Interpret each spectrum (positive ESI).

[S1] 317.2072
86.097 [48] <C5H12N+>
105.035 [343] <C7H5O+>
128.986 [52]
130.081 [54]
149.060 [1000] <C9H9O2+>
150.064 [64]
158.084 [61]
167.035 [58] <C8H7O4+>
302.043 [80]
ID: C15H29N2O5+; most likely C15H28N2O5 as [M+H]+. No structure assigned. This scan alone may not settle the call. Estimated probability 0.78. Observed at 4.1 min.
Structure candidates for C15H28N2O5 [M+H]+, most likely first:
15% CCOC(=O)CCC(NC(=O)C(N)CC(C)C)C(=O)OCC
85% other

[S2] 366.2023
86.098 [225]
120.083 [177]
128.107 [107] <C7H14NO+>
136.075 [52] <C8H10NO+>
173.129 [1000] <C8H17N2O2+>
174.130 [54]
ID: Best ion formula, uncertain: C18H28N3O5+. This spectrum alone may not be enough to confirm it. Estimated probability 0.56. Observed at 3.7 min.

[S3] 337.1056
125.055 [49]
151.040 [1000] <C8H7O3+>
152.042 [120]
163.040 [163] <C9H7O3+>
169.049 [110] <C8H9O4+>
337.109 [197] <precursor>
ID: Best ion formula, uncertain: C18H18NaO5+. Estimated probability 0.66. Observed at 3.9 min.

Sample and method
Source given for the study: food fermentation metagenome
Acquired on: maXis
Study design: Untargeted LC-MS/MS metabolomics of commercial and homemade fermented beverages and related liquid foods (beer, wine, kombucha, spirits, kefir and others) from the Global FoodOmics project. Samples differ by product type and there is no experimental intervention.
Preparation in this study: Ethanol extraction of fermented liquids; C18 reversed-phase UHPLC, Bruker maXis Impact, positive polarity LC-MS/MS.
Sample: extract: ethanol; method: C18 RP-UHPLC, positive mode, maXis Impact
Study: GFOP - Food - Plate3 fermentedLQ
